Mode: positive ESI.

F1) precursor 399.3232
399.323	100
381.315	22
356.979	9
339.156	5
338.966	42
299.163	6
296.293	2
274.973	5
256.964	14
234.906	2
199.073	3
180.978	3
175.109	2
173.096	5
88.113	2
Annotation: Tentative composition C27H43O2+. This spectrum alone may not be enough to confirm it. RT = 866 s

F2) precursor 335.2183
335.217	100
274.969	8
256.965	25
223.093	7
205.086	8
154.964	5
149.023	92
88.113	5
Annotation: Tentative composition C18H32NaO4+. This spectrum alone may not be enough to confirm it. RT = 869 s

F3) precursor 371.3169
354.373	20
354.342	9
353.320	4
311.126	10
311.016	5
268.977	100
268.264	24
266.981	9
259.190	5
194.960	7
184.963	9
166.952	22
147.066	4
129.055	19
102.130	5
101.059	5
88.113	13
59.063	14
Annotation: C22H43O4+; most likely C22H42O4 as [M+H]+. No structure assigned. RT = 939 s

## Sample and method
Organism or sample type: Rattus norvegicus
Time: 52 weeks of diet
Genotype: low capacity runner
Method: reversed phase LC-QTOF
Material: plasma
Feeding state: Fed
Treatment: caloric restriction 40%
Project: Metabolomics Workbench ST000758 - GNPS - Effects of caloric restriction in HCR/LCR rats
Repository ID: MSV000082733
